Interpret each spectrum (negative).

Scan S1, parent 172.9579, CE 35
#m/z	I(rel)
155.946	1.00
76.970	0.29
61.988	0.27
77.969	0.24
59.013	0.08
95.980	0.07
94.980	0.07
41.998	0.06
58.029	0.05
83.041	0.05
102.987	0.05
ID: Reads as inorganic or metal-containing ion. This scan alone may not settle the call. Observed at 8.3 min.

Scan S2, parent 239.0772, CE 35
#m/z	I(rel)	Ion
59.013	1.00	C2H3O2-
179.055	0.08	C6H11O6-
87.008	0.08	C3H3O3-
161.045	0.03
71.013	0.02
85.029	0.02
ID: Likely myo-Inositol, OC1C(O)C(O)C(O)C(O)C1O or a close isomer (C6H12O6, [M+CH3COO]-). Observed at 8.3 min.
Possible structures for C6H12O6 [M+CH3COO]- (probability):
myo-Inositol, OC1C(O)C(O)C(O)C(O)C1O 70%
something else 30%

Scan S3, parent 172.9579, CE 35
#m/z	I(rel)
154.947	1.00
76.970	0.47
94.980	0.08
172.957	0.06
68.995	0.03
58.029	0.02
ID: Reads as inorganic or metal-containing ion. Observed at 8.3 min.

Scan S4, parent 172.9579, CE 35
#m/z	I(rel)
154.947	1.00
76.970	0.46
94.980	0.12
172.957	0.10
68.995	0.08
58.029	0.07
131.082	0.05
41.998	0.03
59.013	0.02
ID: Reads as inorganic or metal-containing ion. Observed at 8.3 min.

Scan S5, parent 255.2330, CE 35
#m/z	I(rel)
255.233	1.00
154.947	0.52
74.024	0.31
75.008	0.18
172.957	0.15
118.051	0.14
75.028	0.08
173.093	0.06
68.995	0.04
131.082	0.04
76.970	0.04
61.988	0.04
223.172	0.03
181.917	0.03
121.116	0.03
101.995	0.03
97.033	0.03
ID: Ion formula probably C16H31O2-. Some main peaks are unassigned, so the spectrum may be mixed. Observed at 8.3 min.

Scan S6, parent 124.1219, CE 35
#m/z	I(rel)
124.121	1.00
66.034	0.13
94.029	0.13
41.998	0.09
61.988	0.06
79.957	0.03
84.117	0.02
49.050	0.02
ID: No formula scored well. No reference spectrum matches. Observed at 8.3 min.

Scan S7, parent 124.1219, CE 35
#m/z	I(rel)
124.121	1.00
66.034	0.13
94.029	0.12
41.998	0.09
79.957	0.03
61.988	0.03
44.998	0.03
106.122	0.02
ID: No formula scored well. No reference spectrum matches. Observed at 8.2 min.

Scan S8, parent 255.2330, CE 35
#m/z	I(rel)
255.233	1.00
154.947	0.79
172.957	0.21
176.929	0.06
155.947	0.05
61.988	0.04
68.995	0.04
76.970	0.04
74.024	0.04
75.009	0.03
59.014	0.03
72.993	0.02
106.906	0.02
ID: Ion formula C16H31O2-; adduct and structure open. Some main peaks are unassigned, so the spectrum may be mixed. Observed at 8.3 min.

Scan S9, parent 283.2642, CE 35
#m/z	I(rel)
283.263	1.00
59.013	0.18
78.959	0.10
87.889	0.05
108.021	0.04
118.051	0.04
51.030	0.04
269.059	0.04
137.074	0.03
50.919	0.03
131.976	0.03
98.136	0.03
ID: Likely formula C18H36O2 ([M-H]-, ion C18H35O2-). Observed at 8.3 min.

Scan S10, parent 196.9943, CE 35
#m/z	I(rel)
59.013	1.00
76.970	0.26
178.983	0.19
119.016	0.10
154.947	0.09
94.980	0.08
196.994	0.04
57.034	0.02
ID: Neutral losses: H2O to 178.983. Tentative formulas, best first: C5H9O4S2- 0.76. The first would be C5H10O4S2 as [M-H]-. Assuming C5H9O4S2-: peaks explained: 178.983 C5H7O3S2-, 154.947 C2H3O4S2-, 119.016 C4H7O2S-, 94.980 CH3O3S-, 76.970 CHO2S-, 59.013 C2H3O2-. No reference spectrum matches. Observed at 8.3 min.

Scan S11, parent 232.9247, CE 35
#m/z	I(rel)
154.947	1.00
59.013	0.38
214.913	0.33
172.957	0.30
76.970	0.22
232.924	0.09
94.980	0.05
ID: Reads as inorganic or metal-containing ion. Observed at 8.3 min.

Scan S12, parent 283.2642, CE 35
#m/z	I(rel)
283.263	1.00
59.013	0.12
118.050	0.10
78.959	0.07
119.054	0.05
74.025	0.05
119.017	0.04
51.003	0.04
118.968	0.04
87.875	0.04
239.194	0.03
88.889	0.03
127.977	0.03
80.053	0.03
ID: Ion formula C18H35O2-; adduct and structure open. Observed at 8.2 min.

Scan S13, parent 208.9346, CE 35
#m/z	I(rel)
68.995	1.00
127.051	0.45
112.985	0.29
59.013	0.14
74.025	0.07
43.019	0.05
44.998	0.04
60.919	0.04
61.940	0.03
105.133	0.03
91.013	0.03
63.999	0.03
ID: No formula scored well. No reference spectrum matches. Observed at 8.2 min.

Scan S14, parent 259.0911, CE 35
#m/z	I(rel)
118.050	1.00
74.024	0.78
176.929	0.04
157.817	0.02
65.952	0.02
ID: By mass alone: 118.050 C4H8NO3-, 74.024 C2H4NO2-. No formula scored well. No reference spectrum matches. Observed at 8.3 min.

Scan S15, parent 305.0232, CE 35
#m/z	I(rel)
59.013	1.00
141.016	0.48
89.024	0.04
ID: Likely salt cluster ion: C8H12O8Na3-. Observed at 8.3 min.

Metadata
Organism: Homo sapiens
MS platform: Thermo Orbitrap Fusion Lumos Tribrid
Preparation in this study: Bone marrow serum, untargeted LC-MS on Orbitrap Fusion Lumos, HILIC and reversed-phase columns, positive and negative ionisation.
Sample: treatment: CD19 CAR T cell therapy; time: day 28 after CAR T infusion; clinical group: leukemia, short-term responder to CD19 CAR T therapy; method: HILIC negative; material: bone marrow serum
Title: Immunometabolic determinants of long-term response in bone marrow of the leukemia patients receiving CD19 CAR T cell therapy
